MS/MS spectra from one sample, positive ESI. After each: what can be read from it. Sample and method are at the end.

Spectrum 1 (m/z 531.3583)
dominant (over 70%): 153.1275 [C10H17O+]. major (30 to 70%): 181.1569 [C12H21O+], 171.1396 [C10H19O2+], 163.1498 [C12H19+], 95.0864 [C7H11+]. minor (10 to 30%): 199.1744, 179.1463, 161.1301, 137.1336 [C10H17+], 135.1174 [C10H15+], 111.0867. trace (up to 10%): 405.6852, 311.0273, 270.1854, 203.0914 [C9H15O5+], 197.1529 [C12H21O2+], 172.1437, 162.1351, 155.1466, 154.1238, 138.1416, 136.1215, 128.0905, 115.0790, 94.0783, 85.0662 [C5H9O+], 81.0726, 81.0324 [C5H5O+].
Call: Ion formula probably C28H51O9+. A better scan would help confirm this. (p = 0.81). Elutes at 5.7 min.
Possible structures for C28H50O9 [M+H]+ (probability): CCCCC=CCCCC(CC(=O)OC(CCCCCCC)CC(=O)O)OC1OC(C)C(O)C(O)C1O, p=22%; CCCCCCC=CCC(CC(=O)OC(CCCCCCC)CC(=O)O)OC1OC(C)C(O)C(O)C1O, p=20%; something else, p=58%

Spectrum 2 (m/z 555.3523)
dominant (over 70%): 555.3491 [precursor], 357.1902. major (30 to 70%): 553.3320, 409.2931 [C22H42NaO5+], 407.2725 [C22H40NaO5+], 211.1288 [C10H20NaO3+]. minor (10 to 30%): 411.2170, 410.2821, 385.2182, 358.1865, 239.1619. trace (up to 10%): 535.3350, 437.2058, 413.2220, 401.2419, 386.2294, 354.3463, 342.2487, 298.2082, 286.1726, 283.2151, 237.1577, 219.1759 [C15H23O+], 197.1223, 169.0487, 153.1282 [C10H17O+], 152.9626, 135.1240.
Call: Tentatively CCCCCCCCCC(CC(=O)O)OC(=O)CC(CCCCCCC)OC1OC(C)C(O)C(O)C1O or a related isomer (C28H52O9, [M+Na]+). A better scan would help confirm this. (p = 0.50). Elutes at 5.7 min.
Possible structures for C28H52O9 [M+Na]+ (probability): CCCCCCCCCC(CC(=O)O)OC(=O)CC(CCCCCCC)OC1OC(C)C(O)C(O)C1O, p=34%; CCCCCCCCCC(CC(=O)OC(CCCCCCC)CC(=O)O)OC1OC(C)C(O)C(O)C1O, p=11%; something else, p=55%

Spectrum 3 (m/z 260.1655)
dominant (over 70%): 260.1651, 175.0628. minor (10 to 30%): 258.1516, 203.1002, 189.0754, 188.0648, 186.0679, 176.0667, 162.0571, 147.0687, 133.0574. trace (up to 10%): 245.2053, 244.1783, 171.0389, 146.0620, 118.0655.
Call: Tentatively 2-heptyl-3-hydroxy-4(1H)-Quinolone, CCCCCCCc1nc2ccccc2c(O)c1O or a related isomer (C16H21NO2, [M+H]+). Elutes at 5.7 min.

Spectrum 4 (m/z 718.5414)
dominant (over 70%): 153.1281 [C10H17O+]. major (30 to 70%): 577.5170 [C37H69O4+], 171.1379 [C10H19O2+]. minor (10 to 30%): 578.5140 [C36H68NO4+], 265.2540 [C18H33O+], 135.1161 [C10H15+]. trace (up to 10%): 601.5891, 576.5073 [C33H71NO4P+], 575.5009, 569.3730, 339.3039 [C25H39+], 321.2640, 313.2612, 308.2901, 282.2794 [C18H36NO+], 239.2334, 189.1423, 172.1416, 154.1300, 137.1394, 136.1187, 130.0964, 112.1170, 111.1137, 109.1006, 97.0627, 94.0720, 93.0609.
Call: Ion formula probably C39H77NO8P+. (p = 0.65). Elutes at 5.7 min.

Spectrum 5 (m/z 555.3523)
dominant (over 70%): 555.3505 [precursor]. major (30 to 70%): 409.2940, 385.2196, 357.1877, 211.1317. minor (10 to 30%): 553.3282, 410.2937, 358.1943, 239.1605 [C12H24NaO3+], 212.1296. trace (up to 10%): 537.3396 [C28H50NaO8+ (loss of H2O)], 535.3364, 527.0704, 510.8369, 465.2672, 437.2173, 412.2070, 411.1996 [C19H32NaO8+], 396.2018, 383.2095, 327.1248, 314.1034, 294.1891, 271.1814, 245.1455, 225.9366, 187.0610 [C8H11O5+], 169.0547.
Call: Tentatively CCCCCCCCCC(CC(=O)O)OC(=O)CC(CCCCCCC)OC1OC(C)C(O)C(O)C1O or a related isomer (C28H52O9, [M+Na]+). A better scan would help confirm this. (p = 0.51). Elutes at 5.7 min.
Possible structures for C28H52O9 [M+Na]+ (probability): CCCCCCCCCC(CC(=O)O)OC(=O)CC(CCCCCCC)OC1OC(C)C(O)C(O)C1O, p=34%; CCCCCCCCCC(CC(=O)OC(CCCCCCC)CC(=O)O)OC1OC(C)C(O)C(O)C1O, p=11%; something else, p=55%

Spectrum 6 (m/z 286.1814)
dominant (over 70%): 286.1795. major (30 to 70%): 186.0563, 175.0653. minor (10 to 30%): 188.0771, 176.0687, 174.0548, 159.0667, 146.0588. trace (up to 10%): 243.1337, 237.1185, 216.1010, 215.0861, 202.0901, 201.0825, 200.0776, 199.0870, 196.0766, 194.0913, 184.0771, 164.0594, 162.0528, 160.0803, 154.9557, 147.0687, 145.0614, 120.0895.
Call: Ion formula probably C18H24NO2+. Elutes at 5.7 min.

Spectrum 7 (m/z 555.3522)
dominant (over 70%): 555.3486 [precursor]. major (30 to 70%): 409.2903 [C22H42NaO5+], 211.1305. minor (10 to 30%): 410.2835, 385.2198, 357.1862 [C16H30NaO7+], 187.0595. trace (up to 10%): 553.3391, 453.2466 [C22H38NaO8+], 442.0131, 411.2030 [C19H32NaO8+], 407.2802 [C22H40NaO5+], 386.2293, 380.3020, 353.2671, 340.3409, 338.3448, 328.1173, 287.1763, 267.1030, 241.1993, 240.1680, 239.1621, 231.1399 [C15H19O2+], 229.1383 [C10H22NaO4+], 212.1370, 169.0524, 129.0805.
Call: Tentatively CCCCCCCCCC(CC(=O)O)OC(=O)CC(CCCCCCC)OC1OC(C)C(O)C(O)C1O or a related isomer (C28H52O9, [M+Na]+). A better scan would help confirm this. (p = 0.51). Elutes at 5.8 min.
Possible structures for C28H52O9 [M+Na]+ (probability): CCCCCCCCCC(CC(=O)O)OC(=O)CC(CCCCCCC)OC1OC(C)C(O)C(O)C1O, p=34%; CCCCCCCCCC(CC(=O)OC(CCCCCCC)CC(=O)O)OC1OC(C)C(O)C(O)C1O, p=11%; something else, p=55%

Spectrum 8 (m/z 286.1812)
dominant (over 70%): 286.1810 [precursor]. major (30 to 70%): 186.0540 [C11H8NO2+], 175.0678. minor (10 to 30%): 189.0776, 188.0704 [C11H10NO2+ (loss of C7H14)], 176.0657. trace (up to 10%): 264.1838, 244.1683 [C16H22NO+ (loss of C2H2O)], 226.1282, 222.9572, 202.0769, 201.0771, 200.0685 [C12H10NO2+ (loss of C6H14)], 198.0915 [C13H12NO+ (loss of C5H12O)], 195.0693, 187.0691, 184.1692, 184.0654, 174.0562 [C10H8NO2+], 173.0789, 162.0652, 161.0444, 160.0759 [C10H10NO+], 159.0733, 147.0656, 146.0642, 144.0749, 132.0447 [C8H6NO+].
Call: Ion formula probably C18H24NO2+. (p = 0.70). Elutes at 5.8 min.
Possible structures for C18H23NO2 [M+H]+ (probability): 1-hydroxy-2-(non-1-en-1-yl)quinolin-4-one, CCCCCCCC=Cc1cc(=O)c2ccccc2n1O, p=21%; 1-hydroxy-2-[(E)-non-2-enyl]quinolin-4-one, CCCCCCC=CCc1cc(=O)c2ccccc2n1O, p=7%; something else, p=72%

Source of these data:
Organism: Pseudomonas aeruginosa
Acquired on: microTOF LC
Study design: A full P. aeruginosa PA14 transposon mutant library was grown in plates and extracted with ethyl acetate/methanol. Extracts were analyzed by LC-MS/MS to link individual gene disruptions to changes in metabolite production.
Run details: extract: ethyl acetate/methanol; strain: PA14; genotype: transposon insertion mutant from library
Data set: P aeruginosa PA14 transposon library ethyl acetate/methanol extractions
